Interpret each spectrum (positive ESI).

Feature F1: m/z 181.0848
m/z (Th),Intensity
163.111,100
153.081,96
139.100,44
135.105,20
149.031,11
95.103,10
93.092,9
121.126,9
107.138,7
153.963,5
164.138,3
Ion formula probably C10H13O3+. A better scan would help confirm this. Some main peaks are unassigned, so the spectrum may be mixed. Eluted at 11.2 min.

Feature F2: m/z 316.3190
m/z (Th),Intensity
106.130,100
Ion formula probably C19H42NO2+. A better scan would help confirm this. Some main peaks are unassigned, so the spectrum may be mixed. Eluted at 11.2 min.

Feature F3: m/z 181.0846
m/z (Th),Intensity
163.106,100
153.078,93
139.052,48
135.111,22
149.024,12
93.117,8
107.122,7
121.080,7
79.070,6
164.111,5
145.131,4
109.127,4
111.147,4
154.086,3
Ion formula probably C10H13O3+. A better scan would help confirm this. Some main peaks are unassigned, so the spectrum may be mixed. Eluted at 11.2 min.

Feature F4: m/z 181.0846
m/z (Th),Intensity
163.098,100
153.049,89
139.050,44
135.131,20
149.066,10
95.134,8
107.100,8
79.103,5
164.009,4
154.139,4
Ion formula probably C10H13O3+. A better scan would help confirm this. Some main peaks are unassigned, so the spectrum may be mixed. Eluted at 11.2 min.

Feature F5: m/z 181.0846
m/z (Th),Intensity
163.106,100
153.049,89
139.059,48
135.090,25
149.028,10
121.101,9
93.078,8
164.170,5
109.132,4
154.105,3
Ion formula probably C10H13O3+. A better scan would help confirm this. Some main peaks are unassigned, so the spectrum may be mixed. Eluted at 11.2 min.

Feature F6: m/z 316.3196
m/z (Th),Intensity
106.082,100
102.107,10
Ion formula probably C19H42NO2+. A better scan would help confirm this. Some main peaks are unassigned, so the spectrum may be mixed. Eluted at 11.3 min.

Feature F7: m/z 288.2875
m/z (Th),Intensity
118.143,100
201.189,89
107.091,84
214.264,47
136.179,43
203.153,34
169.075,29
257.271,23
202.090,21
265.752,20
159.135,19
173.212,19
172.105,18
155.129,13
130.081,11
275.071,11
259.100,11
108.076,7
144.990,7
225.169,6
Ion formula probably C17H38NO2+. A better scan would help confirm this. Some main peaks are unassigned, so the spectrum may be mixed. Eluted at 11.1 min.

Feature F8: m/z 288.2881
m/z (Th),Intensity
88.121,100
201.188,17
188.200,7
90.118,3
Ion formula probably C17H38NO2+. A better scan would help confirm this. Some main peaks are unassigned, so the spectrum may be mixed. Eluted at 11.3 min.

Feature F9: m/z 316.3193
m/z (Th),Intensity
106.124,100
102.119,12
Ion formula probably C19H42NO2+. A better scan would help confirm this. Some main peaks are unassigned, so the spectrum may be mixed. Eluted at 11.3 min.

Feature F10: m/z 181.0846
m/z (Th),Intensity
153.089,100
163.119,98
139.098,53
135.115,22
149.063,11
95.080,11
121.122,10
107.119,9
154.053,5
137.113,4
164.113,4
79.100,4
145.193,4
Ion formula probably C10H13O3+. A better scan would help confirm this. Some main peaks are unassigned, so the spectrum may be mixed. Eluted at 11.2 min.

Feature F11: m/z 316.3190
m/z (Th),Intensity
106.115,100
Ion formula probably C19H42NO2+. A better scan would help confirm this. Some main peaks are unassigned, so the spectrum may be mixed. Eluted at 11.2 min.

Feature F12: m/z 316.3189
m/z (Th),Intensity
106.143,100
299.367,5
Ion formula probably C19H42NO2+. A better scan would help confirm this. Some main peaks are unassigned, so the spectrum may be mixed. Eluted at 11.2 min.

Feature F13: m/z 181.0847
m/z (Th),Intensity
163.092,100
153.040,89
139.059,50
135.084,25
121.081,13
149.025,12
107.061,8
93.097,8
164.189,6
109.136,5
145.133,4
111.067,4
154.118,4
Ion formula probably C10H13O3+. A better scan would help confirm this. Some main peaks are unassigned, so the spectrum may be mixed. Eluted at 11.2 min.

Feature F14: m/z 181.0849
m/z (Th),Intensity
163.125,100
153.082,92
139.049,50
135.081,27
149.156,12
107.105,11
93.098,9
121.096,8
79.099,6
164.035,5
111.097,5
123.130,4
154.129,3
Ion formula probably C10H13O3+. A better scan would help confirm this. Some main peaks are unassigned, so the spectrum may be mixed. Eluted at 11.3 min.

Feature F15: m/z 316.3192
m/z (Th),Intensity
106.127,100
Ion formula probably C19H42NO2+. A better scan would help confirm this. Some main peaks are unassigned, so the spectrum may be mixed. Eluted at 11.3 min.

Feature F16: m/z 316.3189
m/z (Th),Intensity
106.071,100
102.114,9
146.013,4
Ion formula probably C19H42NO2+. A better scan would help confirm this. Some main peaks are unassigned, so the spectrum may be mixed. Eluted at 11.2 min.

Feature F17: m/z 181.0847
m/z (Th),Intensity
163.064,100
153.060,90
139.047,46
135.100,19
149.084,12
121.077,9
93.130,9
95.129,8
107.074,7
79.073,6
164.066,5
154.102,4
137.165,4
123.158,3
Ion formula probably C10H13O3+. A better scan would help confirm this. Some main peaks are unassigned, so the spectrum may be mixed. Eluted at 11.2 min.

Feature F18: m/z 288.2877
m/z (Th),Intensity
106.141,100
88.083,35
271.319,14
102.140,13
Ion formula probably C17H38NO2+. A better scan would help confirm this. Some main peaks are unassigned, so the spectrum may be mixed. Eluted at 11.2 min.

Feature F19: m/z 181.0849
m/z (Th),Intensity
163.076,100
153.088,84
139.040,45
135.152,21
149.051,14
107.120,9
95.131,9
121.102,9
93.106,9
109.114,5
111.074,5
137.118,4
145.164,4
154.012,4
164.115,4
Ion formula probably C10H13O3+. A better scan would help confirm this. Confidence 0.63. Eluted at 11.3 min.
Peaks:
- 139.040: C7H7O3+ (loss of C3H6)
- 163.076: C10H11O2+ (loss of H2O)

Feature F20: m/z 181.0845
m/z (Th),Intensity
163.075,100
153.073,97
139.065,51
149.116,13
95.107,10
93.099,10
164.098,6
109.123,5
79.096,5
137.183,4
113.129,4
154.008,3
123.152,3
Ion formula probably C10H13O3+. A better scan would help confirm this. Some main peaks are unassigned, so the spectrum may be mixed. Eluted at 11.1 min.

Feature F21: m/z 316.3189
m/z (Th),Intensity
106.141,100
Ion formula probably C19H42NO2+. A better scan would help confirm this. Some main peaks are unassigned, so the spectrum may be mixed. Eluted at 11.2 min.

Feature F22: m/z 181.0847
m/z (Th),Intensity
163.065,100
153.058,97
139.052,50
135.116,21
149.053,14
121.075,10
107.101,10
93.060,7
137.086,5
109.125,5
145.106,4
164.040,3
Ion formula probably C10H13O3+. A better scan would help confirm this. Some main peaks are unassigned, so the spectrum may be mixed. Eluted at 11.2 min.

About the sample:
MS platform: LTQ Orbitrap Velos (Thermo Scientific)
This injection: run type: pooled QC
Dataset: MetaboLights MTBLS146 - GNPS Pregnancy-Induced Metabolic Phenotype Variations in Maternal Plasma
